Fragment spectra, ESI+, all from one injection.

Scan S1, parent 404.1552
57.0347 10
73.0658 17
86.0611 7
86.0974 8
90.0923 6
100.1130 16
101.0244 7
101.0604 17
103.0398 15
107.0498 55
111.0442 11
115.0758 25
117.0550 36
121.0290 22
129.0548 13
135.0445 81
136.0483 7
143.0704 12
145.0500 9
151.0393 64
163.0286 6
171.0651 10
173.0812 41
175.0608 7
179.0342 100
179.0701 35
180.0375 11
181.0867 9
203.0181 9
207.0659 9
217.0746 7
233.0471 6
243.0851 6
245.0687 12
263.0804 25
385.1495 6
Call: Low-mass fragments fit 117.0550 C5H9O3+, 115.0758 C6H11O2+, 111.0442 C6H7O2+, 107.0498 C7H7O+, 103.0398 C4H7O3+, 101.0604 C5H9O2+, 101.0244 C4H5O3+, 100.1130 C6H14N+, 90.0923 C4H12NO+, 86.0974 C5H12N+, 86.0611 C4H8NO+. Formula: undetermined. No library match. Retention time: 230 s.

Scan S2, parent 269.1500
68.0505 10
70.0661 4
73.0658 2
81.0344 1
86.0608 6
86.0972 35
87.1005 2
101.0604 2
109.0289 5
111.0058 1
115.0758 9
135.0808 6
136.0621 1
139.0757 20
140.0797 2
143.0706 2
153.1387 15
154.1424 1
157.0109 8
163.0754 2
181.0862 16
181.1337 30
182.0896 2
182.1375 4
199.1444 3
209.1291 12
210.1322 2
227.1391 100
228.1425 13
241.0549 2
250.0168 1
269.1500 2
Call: C13H21N2O4+; most likely C13H20N2O4 as [M+H]+. No structure assigned. Estimated probability 0.82. Retention time: 230 s.
Structure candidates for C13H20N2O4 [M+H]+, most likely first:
Nigrosporaamide B, CC(=O)OC1CC2C(=O)NC(CC(C)C)C(=O)N2C1 10%
none of these 90%
Annotated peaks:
68.0505 C4H6N+
70.0661 C4H8N+
86.0608 C4H8NO+
86.0972 C5H12N+
109.0289 C6H5O2+
115.0758 C6H11O2+
135.0808 C9H11O+
139.0757 C8H11O2+
153.1387 C9H17N2+
181.0862 C10H13O3+ loss of C3H8N2O
181.1337 C10H17N2O+ loss of C3H4O3
209.1291 C11H17N2O2+ loss of C2H4O2
227.1391 C11H19N2O3+ loss of C2H2O
269.1500 C13H21N2O4+ (precursor)

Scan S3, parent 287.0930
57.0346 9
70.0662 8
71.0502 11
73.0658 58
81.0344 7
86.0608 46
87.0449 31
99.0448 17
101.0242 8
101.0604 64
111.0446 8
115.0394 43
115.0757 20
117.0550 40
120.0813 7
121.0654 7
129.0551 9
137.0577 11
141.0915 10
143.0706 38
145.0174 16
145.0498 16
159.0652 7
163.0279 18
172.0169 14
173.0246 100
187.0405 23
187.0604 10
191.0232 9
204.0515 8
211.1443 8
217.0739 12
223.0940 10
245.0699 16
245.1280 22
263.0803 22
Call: Low-mass fragments fit 129.0551 C6H9O3+, 121.0654 C8H9O+, 120.0813 C8H10N+, 117.0550 C5H9O3+, 115.0757 C6H11O2+, 115.0394 C5H7O3+, 111.0446 C6H7O2+, 101.0604 C5H9O2+, 101.0242 C4H5O3+, 99.0448 C5H7O2+, 87.0449 C4H7O2+, 86.0608 C4H8NO+, 81.0344 C5H5O+. Formula: undetermined. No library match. Retention time: 230 s.

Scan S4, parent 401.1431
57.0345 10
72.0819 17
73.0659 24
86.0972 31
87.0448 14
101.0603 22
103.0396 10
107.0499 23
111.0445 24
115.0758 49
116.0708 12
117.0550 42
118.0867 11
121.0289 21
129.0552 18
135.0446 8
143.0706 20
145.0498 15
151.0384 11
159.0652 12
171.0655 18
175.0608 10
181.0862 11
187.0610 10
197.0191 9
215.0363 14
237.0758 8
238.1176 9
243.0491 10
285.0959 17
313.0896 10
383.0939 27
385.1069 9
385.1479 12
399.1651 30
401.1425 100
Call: Low-mass fragments fit 129.0552 C6H9O3+, 118.0867 C5H12NO2+, 117.0550 C5H9O3+, 116.0708 C5H10NO2+, 115.0758 C6H11O2+, 111.0445 C6H7O2+, 107.0499 C7H7O+, 103.0396 C4H7O3+, 101.0603 C5H9O2+, 87.0448 C4H7O2+, 86.0972 C5H12N+. Formula: undetermined. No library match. Retention time: 231 s.

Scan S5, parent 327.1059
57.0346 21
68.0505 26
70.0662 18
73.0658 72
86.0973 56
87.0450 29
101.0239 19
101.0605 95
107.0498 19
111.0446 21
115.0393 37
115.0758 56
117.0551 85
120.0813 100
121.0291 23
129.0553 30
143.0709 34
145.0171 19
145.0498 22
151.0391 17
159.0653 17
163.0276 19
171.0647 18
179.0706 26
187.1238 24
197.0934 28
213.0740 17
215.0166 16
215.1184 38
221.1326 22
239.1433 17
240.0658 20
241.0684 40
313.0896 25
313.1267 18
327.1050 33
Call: Low-mass fragments fit 129.0553 C6H9O3+, 120.0813 C8H10N+, 117.0551 C5H9O3+, 115.0758 C6H11O2+, 115.0393 C5H7O3+, 111.0446 C6H7O2+, 107.0498 C7H7O+, 101.0605 C5H9O2+, 101.0239 C4H5O3+, 87.0450 C4H7O2+, 86.0973 C5H12N+. Formula: undetermined. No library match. Retention time: 231 s.

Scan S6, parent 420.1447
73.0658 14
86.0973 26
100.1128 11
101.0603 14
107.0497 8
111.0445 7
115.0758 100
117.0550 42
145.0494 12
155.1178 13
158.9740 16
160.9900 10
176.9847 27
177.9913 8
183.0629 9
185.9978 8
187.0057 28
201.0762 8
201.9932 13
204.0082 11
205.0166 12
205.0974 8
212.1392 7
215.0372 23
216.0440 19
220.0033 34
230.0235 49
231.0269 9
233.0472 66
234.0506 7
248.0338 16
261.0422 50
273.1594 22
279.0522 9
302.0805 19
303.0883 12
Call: Low-mass fragments fit 117.0550 C5H9O3+, 115.0758 C6H11O2+, 111.0445 C6H7O2+, 107.0497 C7H7O+, 101.0603 C5H9O2+, 100.1128 C6H14N+, 86.0973 C5H12N+, 73.0658 C4H9O+. Formula: undetermined. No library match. Retention time: 231 s.

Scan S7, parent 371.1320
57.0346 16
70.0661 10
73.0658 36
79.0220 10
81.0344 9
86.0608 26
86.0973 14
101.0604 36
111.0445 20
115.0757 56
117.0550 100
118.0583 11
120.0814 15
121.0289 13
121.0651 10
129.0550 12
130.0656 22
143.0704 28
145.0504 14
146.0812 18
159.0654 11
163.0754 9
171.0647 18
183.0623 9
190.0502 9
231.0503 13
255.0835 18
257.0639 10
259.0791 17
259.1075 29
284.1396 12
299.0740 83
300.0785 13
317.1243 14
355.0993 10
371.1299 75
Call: Low-mass fragments fit 146.0812 C6H12NO3+, 130.0656 C9H8N+, 129.0550 C6H9O3+, 121.0651 C8H9O+, 120.0814 C8H10N+, 117.0550 C5H9O3+, 115.0757 C6H11O2+, 111.0445 C6H7O2+, 101.0604 C5H9O2+, 86.0973 C5H12N+, 86.0608 C4H8NO+, 81.0344 C5H5O+, 73.0658 C4H9O+, 70.0661 C4H8N+. Formula: undetermined. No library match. Retention time: 232 s.

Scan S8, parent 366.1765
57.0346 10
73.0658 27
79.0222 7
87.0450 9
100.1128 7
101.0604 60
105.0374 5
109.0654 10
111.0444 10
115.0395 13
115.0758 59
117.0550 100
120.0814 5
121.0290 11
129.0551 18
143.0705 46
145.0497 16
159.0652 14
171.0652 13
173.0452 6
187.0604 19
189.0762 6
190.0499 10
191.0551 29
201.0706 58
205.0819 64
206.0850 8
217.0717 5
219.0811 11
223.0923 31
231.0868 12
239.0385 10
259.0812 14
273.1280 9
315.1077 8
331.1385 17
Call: Low-mass fragments fit 129.0551 C6H9O3+, 120.0814 C8H10N+, 117.0550 C5H9O3+, 115.0758 C6H11O2+, 115.0395 C5H7O3+, 111.0444 C6H7O2+, 109.0654 C7H9O+, 101.0604 C5H9O2+, 100.1128 C6H14N+, 87.0450 C4H7O2+, 73.0658 C4H9O+. Formula: undetermined. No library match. Retention time: 232 s.

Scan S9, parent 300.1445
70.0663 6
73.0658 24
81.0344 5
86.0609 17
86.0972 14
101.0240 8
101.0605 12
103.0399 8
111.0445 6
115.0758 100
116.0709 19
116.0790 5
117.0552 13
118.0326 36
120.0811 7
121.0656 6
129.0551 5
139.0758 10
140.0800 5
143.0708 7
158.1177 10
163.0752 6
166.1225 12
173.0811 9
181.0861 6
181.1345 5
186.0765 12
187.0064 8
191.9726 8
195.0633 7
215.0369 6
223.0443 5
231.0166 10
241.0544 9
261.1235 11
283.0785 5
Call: Tentative composition C14H22NO6+. Estimated probability 0.57. Retention time: 233 s.
Annotated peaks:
70.0663 C4H8N+
73.0658 C4H9O+
81.0344 C5H5O+
86.0609 C4H8NO+
86.0972 C5H12N+
101.0240 C4H5O3+
101.0605 C5H9O2+
103.0399 C4H7O3+
111.0445 C6H7O2+
115.0758 C6H11O2+
116.0709 C5H10NO2+
117.0552 C5H9O3+
120.0811 C8H10N+
121.0656 C8H9O+
129.0551 C6H9O3+
139.0758 C8H11O2+
158.1177 C8H16NO2+
163.0752 C10H11O2+
166.1225 C10H16NO+
173.0811 C8H13O4+
181.0861 C10H13O3+
186.0765 C8H12NO4+

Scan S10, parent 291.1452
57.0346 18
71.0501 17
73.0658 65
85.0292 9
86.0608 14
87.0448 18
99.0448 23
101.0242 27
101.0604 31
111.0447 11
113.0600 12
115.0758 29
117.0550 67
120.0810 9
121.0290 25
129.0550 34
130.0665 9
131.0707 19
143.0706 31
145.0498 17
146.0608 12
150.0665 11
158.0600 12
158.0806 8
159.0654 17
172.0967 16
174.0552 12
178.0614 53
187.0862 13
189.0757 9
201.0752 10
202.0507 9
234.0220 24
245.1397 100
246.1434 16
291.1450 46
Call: Neutral losses: CH2O2 to 245.1397. Ranked ion formulas (unconfirmed): C14H19N4O3+ (73% of fragment height). If right, neutral C14H18N4O3, [M+H]+. If C14H19N4O3+: fragment formulas: 245.1397 C13H17N4O+, 202.0507 C11H8NO3+, 187.0862 C11H11N2O+, 178.0614 C8H8N3O2+, 174.0552 C10H8NO2+, 172.0967 C8H14NO3+, 158.0600 C10H8NO+, 150.0665 C7H8N3O+, 146.0608 C9H8NO+, 131.0707 C6H11O3+, 129.0550 C6H9O3+, 121.0290 C7H5O2+, 120.0810 C8H10N+, 117.0550 C5H9O3+, 115.0758 C6H11O2+, 113.0600 C6H9O2+, 111.0447 C6H7O2+, 101.0604 C5H9O2+, 101.0242 C4H5O3+, 99.0448 C5H7O2+, 87.0448 C4H7O2+, 86.0608 C4H8NO+, 85.0292 C4H5O2+, 73.0658 C4H9O+, 71.0501 C4H7O+, 57.0346 C3H5O+. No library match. Retention time: 233 s.

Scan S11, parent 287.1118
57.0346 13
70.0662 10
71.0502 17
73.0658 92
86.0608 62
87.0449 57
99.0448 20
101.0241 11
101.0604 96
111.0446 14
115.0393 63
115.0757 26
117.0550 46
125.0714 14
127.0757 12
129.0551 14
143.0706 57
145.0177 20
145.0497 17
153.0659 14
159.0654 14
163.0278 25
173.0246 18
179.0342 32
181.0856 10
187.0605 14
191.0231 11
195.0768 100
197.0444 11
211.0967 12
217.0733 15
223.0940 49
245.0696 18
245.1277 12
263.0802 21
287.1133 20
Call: Tentative composition C13H19O7+. This scan alone may not settle the call. Estimated probability 0.87. Retention time: 234 s.
Annotated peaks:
57.0346 C3H5O+
71.0502 C4H7O+
73.0658 C4H9O+
87.0449 C4H7O2+
99.0448 C5H7O2+
101.0241 C4H5O3+
101.0604 C5H9O2+
111.0446 C6H7O2+
115.0393 C5H7O3+
115.0757 C6H11O2+
117.0550 C5H9O3+
127.0757 C7H11O2+
129.0551 C6H9O3+
145.0497 C6H9O4+
159.0654 C7H11O4+
181.0856 C10H13O3+
187.0605 C8H11O5+
197.0444 C9H9O5+ loss of C4H10O2
211.0967 C11H15O4+ loss of C2H4O3
287.1133 C13H19O7+ (precursor)

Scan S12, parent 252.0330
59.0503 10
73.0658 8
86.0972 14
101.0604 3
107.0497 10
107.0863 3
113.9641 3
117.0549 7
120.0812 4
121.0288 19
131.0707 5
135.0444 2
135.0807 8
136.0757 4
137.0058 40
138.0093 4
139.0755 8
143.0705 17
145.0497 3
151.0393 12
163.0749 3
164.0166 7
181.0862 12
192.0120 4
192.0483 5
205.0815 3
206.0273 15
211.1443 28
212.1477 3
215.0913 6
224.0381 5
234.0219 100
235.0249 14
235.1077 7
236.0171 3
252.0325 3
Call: Neutral losses: CH2O2 to 206.0273. Ranked ion formulas (unconfirmed): C11H10NO4S+ (55% of fragment height). If right, neutral C11H9NO4S, [M+H]+. If C11H10NO4S+: fragment formulas: 234.0219 C11H8NO3S+, 224.0381 C10H10NO3S+, 206.0273 C10H8NO2S+, 164.0166 C8H6NOS+, 151.0393 C8H7O3+, 137.0058 C7H5OS+, 121.0288 C7H5O2+, 107.0497 C7H7O+. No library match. Retention time: 234 s.

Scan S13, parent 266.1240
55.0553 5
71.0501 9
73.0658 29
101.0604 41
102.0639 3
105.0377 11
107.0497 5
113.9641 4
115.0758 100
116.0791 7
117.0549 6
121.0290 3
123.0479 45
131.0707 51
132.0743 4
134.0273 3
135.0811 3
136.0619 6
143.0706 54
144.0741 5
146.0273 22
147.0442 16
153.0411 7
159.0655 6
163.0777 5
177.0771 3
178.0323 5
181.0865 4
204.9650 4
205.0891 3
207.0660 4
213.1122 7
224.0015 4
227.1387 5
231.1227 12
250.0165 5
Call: Low-mass fragments fit 131.0707 C6H11O3+, 117.0549 C5H9O3+, 115.0758 C6H11O2+, 101.0604 C5H9O2+, 73.0658 C4H9O+. Ranked ion formulas (unconfirmed): C10H20NO7+ (54% of fragment height). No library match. Retention time: 234 s.

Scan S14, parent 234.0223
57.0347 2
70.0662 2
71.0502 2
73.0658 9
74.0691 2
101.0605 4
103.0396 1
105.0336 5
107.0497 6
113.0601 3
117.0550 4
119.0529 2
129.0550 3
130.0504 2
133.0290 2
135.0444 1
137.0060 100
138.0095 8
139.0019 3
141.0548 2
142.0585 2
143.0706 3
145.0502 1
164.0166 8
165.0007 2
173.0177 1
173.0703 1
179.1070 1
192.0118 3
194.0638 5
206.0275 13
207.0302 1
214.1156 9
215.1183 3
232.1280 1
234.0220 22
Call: Neutral losses: CO to 206.0275. Low-mass fragments fit 107.0497 C7H7O+. Ranked ion formulas (unconfirmed): C11H8NO3S+ (48% of fragment height). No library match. Retention time: 234 s.

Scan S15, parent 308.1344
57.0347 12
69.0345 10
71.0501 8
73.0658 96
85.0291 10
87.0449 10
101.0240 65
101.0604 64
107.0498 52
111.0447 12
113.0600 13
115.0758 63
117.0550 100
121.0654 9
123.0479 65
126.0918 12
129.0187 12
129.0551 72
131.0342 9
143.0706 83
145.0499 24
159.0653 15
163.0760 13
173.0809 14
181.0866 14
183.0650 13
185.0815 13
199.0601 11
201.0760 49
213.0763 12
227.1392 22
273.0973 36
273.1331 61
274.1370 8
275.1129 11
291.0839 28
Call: Neutral losses: H2O + NH3 to 273.0973. Low-mass fragments fit 129.0551 C6H9O3+, 126.0918 C7H12NO+, 117.0550 C5H9O3+, 115.0758 C6H11O2+, 113.0600 C6H9O2+, 111.0447 C6H7O2+, 107.0498 C7H7O+, 101.0604 C5H9O2+, 101.0240 C4H5O3+, 87.0449 C4H7O2+, 85.0291 C4H5O2+, 71.0501 C4H7O+. Formula: undetermined. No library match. Retention time: 234 s.

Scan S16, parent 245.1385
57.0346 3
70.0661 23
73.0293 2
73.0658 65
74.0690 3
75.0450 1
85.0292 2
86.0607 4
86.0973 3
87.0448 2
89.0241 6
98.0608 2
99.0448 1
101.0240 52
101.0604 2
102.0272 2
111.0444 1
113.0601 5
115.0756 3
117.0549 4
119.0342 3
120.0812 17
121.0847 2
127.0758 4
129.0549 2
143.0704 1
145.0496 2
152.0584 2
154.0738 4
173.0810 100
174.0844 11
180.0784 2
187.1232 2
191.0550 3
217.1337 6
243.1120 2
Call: Low-mass fragments fit 120.0812 C8H10N+, 101.0240 C4H5O3+, 89.0241 C3H5O3+, 73.0658 C4H9O+, 70.0661 C4H8N+. Formula: undetermined. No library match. Retention time: 237 s.

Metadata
Sample origin: Fusarium fujikuroi
Mass spectrometer: Q Exactive
Run details: medium: high-nitrogen ICI medium (60 mM NH4NO3); material: culture extract; treatment: unconditioned medium control
Title: Fusarium
